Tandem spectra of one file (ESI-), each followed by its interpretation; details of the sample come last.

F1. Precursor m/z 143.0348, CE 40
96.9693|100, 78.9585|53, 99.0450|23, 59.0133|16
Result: Losses from the precursor: CO2 to 99.0450. Ion formula probably C6H7O4-. Some main peaks are unassigned, so the spectrum may be mixed. It comes off at 3.9 min.

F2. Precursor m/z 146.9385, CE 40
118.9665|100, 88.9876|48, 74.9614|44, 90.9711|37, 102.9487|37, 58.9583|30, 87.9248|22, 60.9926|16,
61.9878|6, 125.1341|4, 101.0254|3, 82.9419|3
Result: Reads as inorganic or metal-containing ion. Estimated probability 0.80. The spectrum may be mixed. It comes off at 3.9 min.

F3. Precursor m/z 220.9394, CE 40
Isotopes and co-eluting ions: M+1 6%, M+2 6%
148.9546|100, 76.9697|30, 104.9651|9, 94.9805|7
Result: Reads as inorganic or metal-containing ion. Estimated probability 0.80. It comes off at 3.8 min.

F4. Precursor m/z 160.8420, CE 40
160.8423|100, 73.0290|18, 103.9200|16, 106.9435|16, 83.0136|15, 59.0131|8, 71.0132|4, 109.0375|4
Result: Reads as inorganic or metal-containing ion. A better scan would help confirm this. Estimated probability 0.78. It comes off at 3.8 min.

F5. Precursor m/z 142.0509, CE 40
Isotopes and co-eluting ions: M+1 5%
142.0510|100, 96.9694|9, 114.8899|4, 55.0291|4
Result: Ion formula probably C6H8NO3-. It comes off at 3.8 min.

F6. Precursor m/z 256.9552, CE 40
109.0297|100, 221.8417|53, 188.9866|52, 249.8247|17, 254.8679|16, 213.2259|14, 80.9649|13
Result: Reads as inorganic or metal-containing ion. Estimated probability 0.65. The spectrum may be mixed. It comes off at 3.9 min.

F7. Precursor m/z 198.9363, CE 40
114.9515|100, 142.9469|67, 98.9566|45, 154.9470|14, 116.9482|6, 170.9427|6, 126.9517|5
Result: Reads as inorganic or metal-containing ion. Estimated probability 0.80. It comes off at 4.0 min.

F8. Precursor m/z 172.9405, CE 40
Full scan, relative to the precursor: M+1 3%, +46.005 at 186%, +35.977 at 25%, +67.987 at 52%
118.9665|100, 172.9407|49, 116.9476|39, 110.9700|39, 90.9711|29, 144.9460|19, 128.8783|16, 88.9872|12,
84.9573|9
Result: Reads as inorganic or metal-containing ion. Estimated probability 0.80. It comes off at 3.8 min.

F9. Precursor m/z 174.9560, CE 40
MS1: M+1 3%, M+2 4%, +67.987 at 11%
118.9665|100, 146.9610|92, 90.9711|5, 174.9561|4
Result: Reads as calcium adduct ion (CaC3H3O6-). Estimated probability 0.89. It comes off at 3.8 min.

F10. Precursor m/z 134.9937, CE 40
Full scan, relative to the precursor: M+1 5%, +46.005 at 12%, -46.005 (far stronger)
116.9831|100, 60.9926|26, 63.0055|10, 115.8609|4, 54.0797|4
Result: Losses from the precursor: H2O to 116.9831, C2H2O3 to 60.9926. Ion formula probably C3H3O6-. Estimated probability 0.51. It comes off at 4.0 min.

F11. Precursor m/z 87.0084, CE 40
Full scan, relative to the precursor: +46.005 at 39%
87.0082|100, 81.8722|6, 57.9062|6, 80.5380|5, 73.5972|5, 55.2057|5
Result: Ion formula probably C3H3O3-. This ion alone may not settle the call. It comes off at 3.7 min.

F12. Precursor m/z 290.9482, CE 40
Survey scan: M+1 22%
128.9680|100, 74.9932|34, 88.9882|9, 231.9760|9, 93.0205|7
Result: Reads as inorganic or metal-containing ion. Estimated probability 0.80. It comes off at 4.0 min.

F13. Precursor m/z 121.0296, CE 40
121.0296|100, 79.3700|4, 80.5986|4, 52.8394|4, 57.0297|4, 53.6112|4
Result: Ion formula probably C7H5O2-. A better scan would help confirm this. It comes off at 3.8 min.

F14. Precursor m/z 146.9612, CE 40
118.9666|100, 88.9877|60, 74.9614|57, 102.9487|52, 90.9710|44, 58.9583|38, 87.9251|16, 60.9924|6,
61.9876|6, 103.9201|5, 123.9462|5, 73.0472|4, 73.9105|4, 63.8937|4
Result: Reads as inorganic or metal-containing ion. Estimated probability 0.80. The spectrum may be mixed. It comes off at 3.9 min.

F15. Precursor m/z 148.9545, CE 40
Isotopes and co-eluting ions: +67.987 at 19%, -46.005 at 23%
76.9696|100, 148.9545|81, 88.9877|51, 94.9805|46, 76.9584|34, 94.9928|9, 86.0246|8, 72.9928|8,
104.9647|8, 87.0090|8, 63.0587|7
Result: Reads as inorganic or metal-containing ion. Estimated probability 0.80. It comes off at 3.9 min.

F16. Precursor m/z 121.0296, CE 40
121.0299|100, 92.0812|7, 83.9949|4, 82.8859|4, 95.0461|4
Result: Ion formula probably C7H5O2-. It comes off at 4.0 min.

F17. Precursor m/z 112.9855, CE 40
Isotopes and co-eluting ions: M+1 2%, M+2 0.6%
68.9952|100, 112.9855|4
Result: Losses from the precursor: CO2 to 68.9952. [M-H]- of C2HF3O2, probably Trifluoroacetic acid, O=C(O)C(F)(F)F. Class: Carboxylic acids and derivatives. A better scan would help confirm this. Estimated probability 0.77. It comes off at 3.9 min.
Chance of each structure for C2HF3O2 [M-H]-: Trifluoroacetic acid, O=C(O)C(F)(F)F: 77%; other: 23%

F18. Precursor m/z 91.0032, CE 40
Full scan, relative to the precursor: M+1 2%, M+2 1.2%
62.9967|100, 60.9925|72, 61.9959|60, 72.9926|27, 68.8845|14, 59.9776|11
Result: Losses from the precursor: H2O to 72.9926, CH2O to 60.9925. It comes off at 3.8 min.

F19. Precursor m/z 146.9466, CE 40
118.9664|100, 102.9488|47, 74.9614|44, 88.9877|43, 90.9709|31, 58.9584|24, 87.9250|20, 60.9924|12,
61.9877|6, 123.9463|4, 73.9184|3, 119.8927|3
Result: Reads as inorganic or metal-containing ion. Estimated probability 0.80. The spectrum may be mixed. It comes off at 3.8 min.

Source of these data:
Organism: Canis lupus familiaris
Acquired on: Thermo Q Exactive Orbitrap
Run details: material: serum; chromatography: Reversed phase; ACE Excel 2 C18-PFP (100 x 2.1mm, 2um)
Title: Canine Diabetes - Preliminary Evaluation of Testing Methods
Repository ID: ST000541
